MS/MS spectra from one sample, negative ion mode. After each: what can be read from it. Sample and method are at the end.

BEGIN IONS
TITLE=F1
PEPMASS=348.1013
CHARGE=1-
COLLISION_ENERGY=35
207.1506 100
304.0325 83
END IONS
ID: Best ion formula, uncertain: C16H18N3O4S-. A better scan would help confirm this. Some main peaks are unassigned, so the spectrum may be mixed. tR 1494 s.

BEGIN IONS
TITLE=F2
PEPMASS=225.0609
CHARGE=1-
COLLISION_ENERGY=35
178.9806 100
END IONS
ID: Best ion formula, uncertain: C7H13O8-. A better scan would help confirm this. Some main peaks are unassigned, so the spectrum may be mixed. tR 1503 s.

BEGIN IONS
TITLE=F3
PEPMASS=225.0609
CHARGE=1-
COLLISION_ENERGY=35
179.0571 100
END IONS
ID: Best ion formula, uncertain: C7H13O8-. A better scan would help confirm this. tR 1505 s.
Peak formulas, by exact mass: 179.0571: C6H11O6- (CH2O2 lost)

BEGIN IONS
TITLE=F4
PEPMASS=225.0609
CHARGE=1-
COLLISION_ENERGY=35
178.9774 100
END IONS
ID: Best ion formula, uncertain: C7H13O8-. A better scan would help confirm this. Some main peaks are unassigned, so the spectrum may be mixed. tR 1492 s.

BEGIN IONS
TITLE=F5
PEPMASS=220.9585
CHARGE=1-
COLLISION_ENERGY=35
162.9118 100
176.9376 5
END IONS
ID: Best ion formula, uncertain: C8H5Cl2O3-. What was isolated is the M+2 isotope of that ion. tR 1500 s.

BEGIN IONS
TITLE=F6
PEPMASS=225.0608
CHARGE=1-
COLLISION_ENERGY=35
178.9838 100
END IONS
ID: Best ion formula, uncertain: C7H13O8-. A better scan would help confirm this. Some main peaks are unassigned, so the spectrum may be mixed. tR 1499 s.

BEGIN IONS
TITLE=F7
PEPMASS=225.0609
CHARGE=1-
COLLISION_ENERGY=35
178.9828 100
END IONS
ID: Best ion formula, uncertain: C7H13O8-. A better scan would help confirm this. Some main peaks are unassigned, so the spectrum may be mixed. tR 1497 s.

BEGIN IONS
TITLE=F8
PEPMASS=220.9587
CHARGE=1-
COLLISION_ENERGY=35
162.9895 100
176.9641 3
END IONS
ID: Best ion formula, uncertain: C8H5Cl2O3-. What was isolated is the M+2 isotope of that ion. tR 1493 s.

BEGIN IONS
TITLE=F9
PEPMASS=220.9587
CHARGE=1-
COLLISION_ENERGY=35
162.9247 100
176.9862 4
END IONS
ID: Best ion formula, uncertain: C8H5Cl2O3-. What was isolated is the M+2 isotope of that ion. tR 1492 s.

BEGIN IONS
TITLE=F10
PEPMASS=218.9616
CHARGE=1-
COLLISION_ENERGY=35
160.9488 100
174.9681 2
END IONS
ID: The ion is C8H5Cl2O3-. Some main peaks are unassigned, so the spectrum may be mixed. tR 1505 s.

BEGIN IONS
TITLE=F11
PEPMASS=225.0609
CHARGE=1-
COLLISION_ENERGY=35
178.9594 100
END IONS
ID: Best ion formula, uncertain: C7H13O8-. A better scan would help confirm this. Some main peaks are unassigned, so the spectrum may be mixed. tR 1501 s.

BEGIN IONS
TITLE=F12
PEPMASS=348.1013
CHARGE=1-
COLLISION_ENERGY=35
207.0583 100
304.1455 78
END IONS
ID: [M-H]- of C16H19N3O4S; a weak lead is Ampicillin, CC1(C)SC2C(NC(=O)C(N)c3ccccc3)C(=O)N2C1C(=O)O or something close to it. A better scan would help confirm this. tR 1505 s.
Possible structures for C16H19N3O4S [M-H]- (probability): Ampicillin, CC1(C)SC2C(NC(=O)C(N)c3ccccc3)C(=O)N2C1C(=O)O 0.56 | CC1(C)SC2CN(NC(=O)Cc3ccccc3)C(=O)N2C1C(=O)O 0.06 | Penicillin T, CC1(C)SC2C(NC(=O)Cc3ccc(N)cc3)C(=O)N2C1C(=O)O 0.06 | cephradine, CC1=C(C(=O)O)N2C(=O)C(NC(=O)C(N)C3=CCC=CC3)C2SC1 0.04 | none of these 0.28

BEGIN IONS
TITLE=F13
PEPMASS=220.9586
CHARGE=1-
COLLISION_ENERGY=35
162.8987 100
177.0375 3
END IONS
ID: The ion is C8H5Cl2O3-. What was isolated is the M+2 isotope of that ion. tR 1490 s.

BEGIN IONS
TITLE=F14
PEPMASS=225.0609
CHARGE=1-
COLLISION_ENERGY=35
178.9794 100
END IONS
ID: Best ion formula, uncertain: C7H13O8-. A better scan would help confirm this. Some main peaks are unassigned, so the spectrum may be mixed. tR 1494 s.

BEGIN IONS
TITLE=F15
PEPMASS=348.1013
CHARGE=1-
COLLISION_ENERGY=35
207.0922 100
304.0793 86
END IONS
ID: [M-H]- of C16H19N3O4S; a weak lead is Ampicillin, CC1(C)SC2C(NC(=O)C(N)c3ccccc3)C(=O)N2C1C(=O)O or something close to it. A better scan would help confirm this. tR 1493 s.
Peak formulas, by exact mass: 207.0922: C14H11N2-
Possible structures for C16H19N3O4S [M-H]- (probability): Ampicillin, CC1(C)SC2C(NC(=O)C(N)c3ccccc3)C(=O)N2C1C(=O)O 0.56 | CC1(C)SC2CN(NC(=O)Cc3ccccc3)C(=O)N2C1C(=O)O 0.06 | Penicillin T, CC1(C)SC2C(NC(=O)Cc3ccc(N)cc3)C(=O)N2C1C(=O)O 0.06 | cephradine, CC1=C(C(=O)O)N2C(=O)C(NC(=O)C(N)C3=CCC=CC3)C2SC1 0.04 | none of these 0.28

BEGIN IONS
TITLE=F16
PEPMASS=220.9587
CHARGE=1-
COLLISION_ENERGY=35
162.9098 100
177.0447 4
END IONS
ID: Best ion formula, uncertain: C8H5Cl2O3-. What was isolated is the M+2 isotope of that ion. tR 1497 s.

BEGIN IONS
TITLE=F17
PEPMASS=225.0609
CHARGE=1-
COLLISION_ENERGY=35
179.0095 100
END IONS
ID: Best ion formula, uncertain: C7H13O8-. A better scan would help confirm this. Some main peaks are unassigned, so the spectrum may be mixed. tR 1496 s.

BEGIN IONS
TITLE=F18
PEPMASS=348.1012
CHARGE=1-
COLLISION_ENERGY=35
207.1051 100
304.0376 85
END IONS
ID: [M-H]- of C16H19N3O4S; a weak lead is Ampicillin, CC1(C)SC2C(NC(=O)C(N)c3ccccc3)C(=O)N2C1C(=O)O or something close to it. A better scan would help confirm this. tR 1496 s.
Peak formulas, by exact mass: 304.0376: C13H10N3O4S- (C3H8 lost)
Possible structures for C16H19N3O4S [M-H]- (probability): Ampicillin, CC1(C)SC2C(NC(=O)C(N)c3ccccc3)C(=O)N2C1C(=O)O 0.56 | CC1(C)SC2CN(NC(=O)Cc3ccccc3)C(=O)N2C1C(=O)O 0.06 | Penicillin T, CC1(C)SC2C(NC(=O)Cc3ccc(N)cc3)C(=O)N2C1C(=O)O 0.06 | cephradine, CC1=C(C(=O)O)N2C(=O)C(NC(=O)C(N)C3=CCC=CC3)C2SC1 0.04 | none of these 0.28

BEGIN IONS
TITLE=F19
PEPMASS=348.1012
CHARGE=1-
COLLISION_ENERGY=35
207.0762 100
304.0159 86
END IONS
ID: [M-H]- of C16H19N3O4S; a weak lead is Ampicillin, CC1(C)SC2C(NC(=O)C(N)c3ccccc3)C(=O)N2C1C(=O)O or something close to it. A better scan would help confirm this. tR 1491 s.
Peak formulas, by exact mass: 207.0762: C10H11N2O3-
Possible structures for C16H19N3O4S [M-H]- (probability): Ampicillin, CC1(C)SC2C(NC(=O)C(N)c3ccccc3)C(=O)N2C1C(=O)O 0.56 | CC1(C)SC2CN(NC(=O)Cc3ccccc3)C(=O)N2C1C(=O)O 0.06 | Penicillin T, CC1(C)SC2C(NC(=O)Cc3ccc(N)cc3)C(=O)N2C1C(=O)O 0.06 | cephradine, CC1=C(C(=O)O)N2C(=O)C(NC(=O)C(N)C3=CCC=CC3)C2SC1 0.04 | none of these 0.28

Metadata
Listed for the study as a whole: Jatropha curcas, blank sample
MS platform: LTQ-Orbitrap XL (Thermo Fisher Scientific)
Sample metadata: dev stage: stage 2; organism: Jatropha curcas; tissue: fruit; isolate: KDRI2022_SE15_JC0002
Study: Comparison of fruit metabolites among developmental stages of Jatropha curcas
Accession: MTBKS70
